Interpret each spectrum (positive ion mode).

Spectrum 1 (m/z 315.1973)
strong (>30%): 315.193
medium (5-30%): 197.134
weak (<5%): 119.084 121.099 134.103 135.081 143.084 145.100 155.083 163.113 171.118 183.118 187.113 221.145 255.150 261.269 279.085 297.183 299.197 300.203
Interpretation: Ion formula probably C20H27O3+. Estimated probability 0.76. Eluted at 345 s.
Chance of each structure for C20H26O3 [M+H]+: Momilactone A, C=CC1(C)CCC2C(=CC3OC(=O)C4(C)C(=O)CCC2(C)C34)C1, p=0.28; CCC1CC1C1OC(=O)CCCC=CCC#CC2C1CC1OC12, p=0.06; none of these, p=0.66

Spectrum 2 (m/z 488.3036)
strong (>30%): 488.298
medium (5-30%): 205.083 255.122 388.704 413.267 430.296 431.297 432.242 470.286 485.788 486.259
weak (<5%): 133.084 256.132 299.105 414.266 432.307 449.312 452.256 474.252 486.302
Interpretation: Ion formula probably C26H43NNaO6+. This scan alone may not settle the call. Estimated probability 0.78. Eluted at 240 s.

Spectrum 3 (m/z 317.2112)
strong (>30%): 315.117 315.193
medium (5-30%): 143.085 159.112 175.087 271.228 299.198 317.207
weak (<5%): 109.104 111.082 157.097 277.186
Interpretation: Ion formula probably C20H29O3+. This scan alone may not settle the call. Eluted at 354 s.

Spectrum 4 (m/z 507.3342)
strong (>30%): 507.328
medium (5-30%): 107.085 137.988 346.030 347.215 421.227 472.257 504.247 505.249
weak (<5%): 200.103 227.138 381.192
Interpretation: Composition C29H47O7+; not identified further. This scan alone may not settle the call. Eluted at 453 s.

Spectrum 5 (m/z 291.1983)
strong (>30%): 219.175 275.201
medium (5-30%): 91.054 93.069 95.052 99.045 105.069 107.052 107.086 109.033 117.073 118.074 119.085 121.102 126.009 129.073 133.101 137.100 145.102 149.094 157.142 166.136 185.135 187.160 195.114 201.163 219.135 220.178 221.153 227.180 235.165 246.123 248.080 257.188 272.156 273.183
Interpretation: Ion formula probably C18H27O3+. Estimated probability 0.83. Eluted at 339 s.
Chance of each structure for C18H26O3 [M+H]+: oxabolone, CC12CCC3C4CCC(=O)C(O)=C4CCC3C1CCC2O, p=0.28; none of these, p=0.72

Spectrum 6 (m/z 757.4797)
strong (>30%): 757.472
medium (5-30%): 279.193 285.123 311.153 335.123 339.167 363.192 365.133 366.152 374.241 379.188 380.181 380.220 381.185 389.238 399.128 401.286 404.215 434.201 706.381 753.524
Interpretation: Ion formula probably C38H70NaO13+. Another ion of the same compound would help confirm this. Estimated probability 0.68. Eluted at 405 s.

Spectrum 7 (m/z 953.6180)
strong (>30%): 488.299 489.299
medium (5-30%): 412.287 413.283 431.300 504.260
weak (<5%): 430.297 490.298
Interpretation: Composition C52H86N2NaO12+; not identified further. This scan alone may not settle the call. Estimated probability 0.98. Eluted at 251 s.
Chance of each structure for C26H43NO6 [2M+Na]+: glycocholic acid, CC(CCC(=O)NCC(=O)O)C1CCC2C3C(O)CC4CC(O)CCC4(C)C3CC(O)C12C, p=0.30; none of these, p=0.70

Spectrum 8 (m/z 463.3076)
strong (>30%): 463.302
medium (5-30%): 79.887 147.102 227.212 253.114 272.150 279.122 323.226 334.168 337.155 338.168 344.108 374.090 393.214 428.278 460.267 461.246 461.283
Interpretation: Ion formula probably C27H43O6+. This scan alone may not settle the call. Eluted at 456 s.

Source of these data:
Sample origin: Cyanobacteria
Mass spectrometer: maXis
Preparation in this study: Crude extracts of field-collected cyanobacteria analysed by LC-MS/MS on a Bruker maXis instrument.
Run details: method: maXis LC-MS/MS; material: field-collected marine cyanobacteria crude extract
Dataset: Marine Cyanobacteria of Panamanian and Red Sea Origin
